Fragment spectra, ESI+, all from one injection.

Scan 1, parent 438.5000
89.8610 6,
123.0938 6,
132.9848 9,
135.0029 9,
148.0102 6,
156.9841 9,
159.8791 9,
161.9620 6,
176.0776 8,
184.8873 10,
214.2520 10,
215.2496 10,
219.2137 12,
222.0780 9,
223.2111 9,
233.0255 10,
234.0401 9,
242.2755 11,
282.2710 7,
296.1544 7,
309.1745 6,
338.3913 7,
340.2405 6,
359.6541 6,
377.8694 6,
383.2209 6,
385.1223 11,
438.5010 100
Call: Tentative composition C30H64N+. A better scan would help confirm this. RT 10.8 min.

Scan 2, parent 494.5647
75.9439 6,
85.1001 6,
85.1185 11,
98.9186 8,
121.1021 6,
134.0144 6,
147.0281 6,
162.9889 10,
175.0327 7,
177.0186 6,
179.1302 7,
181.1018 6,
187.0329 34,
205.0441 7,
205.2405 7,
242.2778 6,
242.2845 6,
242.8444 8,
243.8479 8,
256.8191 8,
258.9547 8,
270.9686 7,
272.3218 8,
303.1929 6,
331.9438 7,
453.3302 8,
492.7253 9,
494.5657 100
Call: Tentative composition C34H72N+. A better scan would help confirm this. RT 10.9 min.

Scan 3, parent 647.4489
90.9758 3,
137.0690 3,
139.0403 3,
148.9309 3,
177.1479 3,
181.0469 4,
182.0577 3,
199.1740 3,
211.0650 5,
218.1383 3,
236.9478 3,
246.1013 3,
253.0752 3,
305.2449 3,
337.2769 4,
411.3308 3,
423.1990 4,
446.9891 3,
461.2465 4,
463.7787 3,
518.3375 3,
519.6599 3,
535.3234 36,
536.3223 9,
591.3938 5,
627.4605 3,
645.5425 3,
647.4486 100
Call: Likely formula C36H64O8 ([M+Na]+, ion C36H64NaO8+). Another ion of the same compound would help confirm this. RT 10.9 min.
Peak formulas, by exact mass: m/z 177.1479 C9H21O3+; m/z 181.0469 C7H10NaO4+; m/z 305.2449 C18H34NaO2+; m/z 423.1990 C20H32NaO8+; m/z 535.3234 C28H48NaO8+ (loss of C8H16); m/z 647.4486 precursor

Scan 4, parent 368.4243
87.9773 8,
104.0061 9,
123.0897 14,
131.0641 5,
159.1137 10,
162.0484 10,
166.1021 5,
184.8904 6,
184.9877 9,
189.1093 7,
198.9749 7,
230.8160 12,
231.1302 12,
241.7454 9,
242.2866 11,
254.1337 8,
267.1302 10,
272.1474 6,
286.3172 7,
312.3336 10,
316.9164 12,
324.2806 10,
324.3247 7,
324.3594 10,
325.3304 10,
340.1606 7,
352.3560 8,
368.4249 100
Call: Tentative composition C25H54N+. RT 11.0 min.

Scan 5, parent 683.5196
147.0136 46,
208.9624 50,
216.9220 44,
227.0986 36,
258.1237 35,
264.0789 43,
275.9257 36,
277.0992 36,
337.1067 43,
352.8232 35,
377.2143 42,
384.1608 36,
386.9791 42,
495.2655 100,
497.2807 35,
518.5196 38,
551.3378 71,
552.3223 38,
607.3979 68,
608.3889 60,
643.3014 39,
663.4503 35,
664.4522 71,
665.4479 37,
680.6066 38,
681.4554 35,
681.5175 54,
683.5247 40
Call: Tentative composition C38H71N2O8+. Another ion of the same compound would help confirm this. Some main peaks are unassigned, so the spectrum may be mixed. RT 11.0 min.

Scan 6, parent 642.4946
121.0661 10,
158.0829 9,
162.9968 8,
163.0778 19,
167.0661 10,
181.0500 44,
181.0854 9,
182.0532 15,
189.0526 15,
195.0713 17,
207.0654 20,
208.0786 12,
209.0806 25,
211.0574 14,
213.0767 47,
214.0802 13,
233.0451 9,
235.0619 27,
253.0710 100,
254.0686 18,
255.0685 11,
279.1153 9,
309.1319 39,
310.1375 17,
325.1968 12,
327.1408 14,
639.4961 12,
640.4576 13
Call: Likely formula C36H64O8 ([M+NH4]+, ion C36H68NO8+). RT 11.0 min.
Peak formulas, by exact mass: m/z 181.0500 C9H9O4+; m/z 181.0854 C10H13O3+; m/z 207.0654 C11H11O4+; m/z 209.0806 C11H13O4+; m/z 213.0767 C10H13O5+; m/z 233.0451 C12H9O5+; m/z 253.0710 C12H13O6+; m/z 309.1319 C16H21O6+; m/z 325.1968 C25H25+

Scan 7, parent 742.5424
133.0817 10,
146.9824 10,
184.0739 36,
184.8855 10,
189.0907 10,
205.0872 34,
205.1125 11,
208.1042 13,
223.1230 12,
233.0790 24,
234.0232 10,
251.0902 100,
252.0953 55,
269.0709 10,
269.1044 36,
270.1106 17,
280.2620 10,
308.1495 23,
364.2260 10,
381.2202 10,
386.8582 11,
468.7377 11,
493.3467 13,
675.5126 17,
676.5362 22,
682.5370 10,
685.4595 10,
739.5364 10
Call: Tentative composition C41H77NO8P+. RT 11.0 min.
Peak formulas, by exact mass: m/z 184.0739 C5H15NO4P+; m/z 189.0907 C12H13O2+; m/z 205.0872 C12H13O3+; m/z 233.0790 C6H18O7P+; m/z 251.0902 C13H15O5+; m/z 269.1044 C16H15NO3+•; m/z 280.2620 C18H34NO+; m/z 308.1495 C16H22NO5+; m/z 493.3467 C29H50O4P+

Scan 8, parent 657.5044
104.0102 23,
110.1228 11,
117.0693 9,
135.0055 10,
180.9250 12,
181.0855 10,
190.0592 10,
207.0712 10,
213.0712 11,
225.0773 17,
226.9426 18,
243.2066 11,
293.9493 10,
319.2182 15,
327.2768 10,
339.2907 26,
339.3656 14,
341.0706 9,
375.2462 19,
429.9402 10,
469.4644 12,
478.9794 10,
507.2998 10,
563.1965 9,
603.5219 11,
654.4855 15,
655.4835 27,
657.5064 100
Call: Tentative composition C39H70NaO6+. The call may need more than this one scan. RT 11.1 min.

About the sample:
Organism or sample type: Homo sapiens
Acquired on: maXis
Preparation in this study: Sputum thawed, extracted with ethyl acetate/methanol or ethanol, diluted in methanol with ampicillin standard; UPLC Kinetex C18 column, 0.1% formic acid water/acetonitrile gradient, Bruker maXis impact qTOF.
Material: sputum
Method: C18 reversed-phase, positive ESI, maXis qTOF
Dataset: Cross Sectional CF Sputum Samples
Tags: cystic fibrosis, sputum
